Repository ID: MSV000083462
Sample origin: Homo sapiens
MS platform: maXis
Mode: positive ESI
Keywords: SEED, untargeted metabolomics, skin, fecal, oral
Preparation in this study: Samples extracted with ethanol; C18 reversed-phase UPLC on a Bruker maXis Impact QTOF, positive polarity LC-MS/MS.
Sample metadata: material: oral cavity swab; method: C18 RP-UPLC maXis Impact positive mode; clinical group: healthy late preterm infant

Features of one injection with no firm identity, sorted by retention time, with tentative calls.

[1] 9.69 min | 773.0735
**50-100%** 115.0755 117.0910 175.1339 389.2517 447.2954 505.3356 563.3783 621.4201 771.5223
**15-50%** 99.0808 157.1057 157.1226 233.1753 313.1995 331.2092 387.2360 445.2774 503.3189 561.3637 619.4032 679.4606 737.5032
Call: By mass alone: 99.0808 C6H11O+.

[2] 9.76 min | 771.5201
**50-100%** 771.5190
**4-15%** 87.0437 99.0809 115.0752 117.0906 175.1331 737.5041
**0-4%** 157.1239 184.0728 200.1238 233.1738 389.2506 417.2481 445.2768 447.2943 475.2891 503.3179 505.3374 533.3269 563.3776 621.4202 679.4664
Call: By mass alone: 99.0809 C6H11O+, 87.0437 C4H7O2+.

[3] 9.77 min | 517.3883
**50-100%** 233.1150 [C12H18NaO3+]
**15-50%** 235.1329 [C14H19O3+] 517.3871 [C30H54NaO5+ (precursor)]
**4-15%** 177.1095 233.0758 234.1184 251.1276 [C14H19O4+] 515.3602
**0-4%** 95.0859
Call: Likely formula C30H54O5 ([M+Na]+, ion C30H54NaO5+). Estimated probability 0.88.

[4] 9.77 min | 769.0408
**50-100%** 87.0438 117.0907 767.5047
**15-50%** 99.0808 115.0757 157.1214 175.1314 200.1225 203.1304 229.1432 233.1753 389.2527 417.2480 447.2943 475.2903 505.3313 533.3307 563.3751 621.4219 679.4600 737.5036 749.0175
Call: By mass alone: 115.0757 C6H11O2+, 99.0808 C6H11O+, 87.0438 C4H7O2+.

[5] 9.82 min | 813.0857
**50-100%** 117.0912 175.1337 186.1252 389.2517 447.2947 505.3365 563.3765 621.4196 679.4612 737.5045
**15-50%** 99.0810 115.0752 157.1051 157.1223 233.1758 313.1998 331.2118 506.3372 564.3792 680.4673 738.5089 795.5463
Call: By mass alone: 99.0810 C6H11O+.

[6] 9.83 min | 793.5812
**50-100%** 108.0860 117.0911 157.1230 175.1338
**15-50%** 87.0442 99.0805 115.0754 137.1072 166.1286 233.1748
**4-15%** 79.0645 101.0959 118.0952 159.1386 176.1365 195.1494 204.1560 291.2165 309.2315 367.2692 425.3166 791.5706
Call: By mass alone: 159.1386 C9H19O2+, 157.1230 C9H17O2+, 137.1072 C8H13N2+, 87.0442 C4H7O2+.

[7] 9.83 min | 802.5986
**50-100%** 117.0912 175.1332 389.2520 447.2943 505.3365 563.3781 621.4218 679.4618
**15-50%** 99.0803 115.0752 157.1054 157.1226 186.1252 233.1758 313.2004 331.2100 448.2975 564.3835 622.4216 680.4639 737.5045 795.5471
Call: By mass alone: 157.1226 C9H17O2+.

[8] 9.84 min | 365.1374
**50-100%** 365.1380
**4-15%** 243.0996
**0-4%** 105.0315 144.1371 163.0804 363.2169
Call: Ion formula probably C20H22NaO5+.

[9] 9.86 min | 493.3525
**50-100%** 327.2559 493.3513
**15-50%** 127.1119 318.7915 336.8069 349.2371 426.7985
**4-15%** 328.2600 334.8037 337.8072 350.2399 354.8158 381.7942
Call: Composition C27H50NaO6+; not identified further. This scan alone may not settle the call.

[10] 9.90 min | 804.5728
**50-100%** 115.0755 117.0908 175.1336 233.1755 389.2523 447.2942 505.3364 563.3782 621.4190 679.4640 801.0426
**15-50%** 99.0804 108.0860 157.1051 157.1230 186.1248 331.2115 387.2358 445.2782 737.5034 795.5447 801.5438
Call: By mass alone: 157.1230 C9H17O2+.

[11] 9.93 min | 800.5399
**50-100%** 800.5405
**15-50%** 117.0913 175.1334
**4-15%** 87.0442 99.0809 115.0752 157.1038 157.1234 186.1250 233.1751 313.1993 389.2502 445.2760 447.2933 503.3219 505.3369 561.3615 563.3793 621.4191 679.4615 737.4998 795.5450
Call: By mass alone: 157.1234 C9H17O2+, 117.0913 C6H13O2+, 99.0809 C6H11O+, 87.0442 C4H7O2+.

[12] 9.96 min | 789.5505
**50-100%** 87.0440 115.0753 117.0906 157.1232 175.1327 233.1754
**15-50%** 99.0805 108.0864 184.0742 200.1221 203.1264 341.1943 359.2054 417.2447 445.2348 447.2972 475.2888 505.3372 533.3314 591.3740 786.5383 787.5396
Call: By mass alone: 157.1232 C9H17O2+, 87.0440 C4H7O2+.

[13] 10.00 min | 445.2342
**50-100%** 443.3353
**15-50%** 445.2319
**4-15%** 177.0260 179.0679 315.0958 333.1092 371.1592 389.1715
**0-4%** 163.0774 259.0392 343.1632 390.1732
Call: Ion formula probably C20H39NaO7P+. Some main peaks are unassigned, so the spectrum may be mixed.

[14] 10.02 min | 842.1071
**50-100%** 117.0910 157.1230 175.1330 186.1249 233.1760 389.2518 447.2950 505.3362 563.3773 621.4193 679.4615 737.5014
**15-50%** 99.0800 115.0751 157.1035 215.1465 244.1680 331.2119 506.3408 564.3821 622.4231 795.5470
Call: By mass alone: 157.1230 C9H17O2+.

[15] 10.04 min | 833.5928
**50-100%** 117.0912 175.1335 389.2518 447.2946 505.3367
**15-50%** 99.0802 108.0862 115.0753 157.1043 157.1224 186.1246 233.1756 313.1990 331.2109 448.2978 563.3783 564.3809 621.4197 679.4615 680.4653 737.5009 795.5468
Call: Unknown.

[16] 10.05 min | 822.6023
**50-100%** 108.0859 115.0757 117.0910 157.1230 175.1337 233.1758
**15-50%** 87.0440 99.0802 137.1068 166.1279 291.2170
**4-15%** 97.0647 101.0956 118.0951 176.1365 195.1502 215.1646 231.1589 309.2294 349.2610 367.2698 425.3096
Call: By mass alone: 157.1230 C9H17O2+, 137.1068 C8H13N2+, 115.0757 C6H11O2+, 87.0440 C4H7O2+.

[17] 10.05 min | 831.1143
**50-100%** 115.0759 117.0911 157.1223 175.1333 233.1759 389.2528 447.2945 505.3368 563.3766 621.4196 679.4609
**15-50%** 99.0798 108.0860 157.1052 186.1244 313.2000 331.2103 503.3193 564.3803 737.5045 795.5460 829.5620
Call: By mass alone: 115.0759 C6H11O2+.

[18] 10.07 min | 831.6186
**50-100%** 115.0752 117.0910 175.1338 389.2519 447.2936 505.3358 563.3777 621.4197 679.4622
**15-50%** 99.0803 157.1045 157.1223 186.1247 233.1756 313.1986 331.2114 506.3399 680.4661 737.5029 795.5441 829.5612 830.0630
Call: Unknown.

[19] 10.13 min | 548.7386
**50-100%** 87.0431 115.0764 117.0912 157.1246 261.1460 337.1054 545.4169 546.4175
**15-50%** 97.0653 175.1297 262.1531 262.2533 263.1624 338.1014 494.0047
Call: By mass alone: 115.0764 C6H11O2+, 97.0653 C6H9O+.

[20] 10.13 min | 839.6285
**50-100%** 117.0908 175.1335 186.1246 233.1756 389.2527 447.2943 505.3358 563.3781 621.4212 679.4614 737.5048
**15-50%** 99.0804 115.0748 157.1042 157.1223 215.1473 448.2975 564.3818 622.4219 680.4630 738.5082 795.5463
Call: Unknown.

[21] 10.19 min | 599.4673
**50-100%** 317.1733 [C17H26NaO4+] 411.3634 [C29H47O+]
**15-50%** 318.1770 412.3665
**4-15%** 183.1026 [C10H15O3+] 413.3686 597.4780
**0-4%** 81.0714 109.1027 133.0989 151.1106 153.0915 167.1063 195.1007 213.1146 259.1680 277.1797 295.1880 315.1579 319.1839 345.2031
Call: Ion formula probably C36H64NaO5+. This scan alone may not settle the call. Estimated probability 0.55.

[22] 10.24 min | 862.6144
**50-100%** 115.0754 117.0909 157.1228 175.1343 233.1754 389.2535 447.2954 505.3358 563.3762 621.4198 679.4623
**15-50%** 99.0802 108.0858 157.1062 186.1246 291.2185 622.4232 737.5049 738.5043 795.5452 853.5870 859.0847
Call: By mass alone: 157.1228 C9H17O2+.
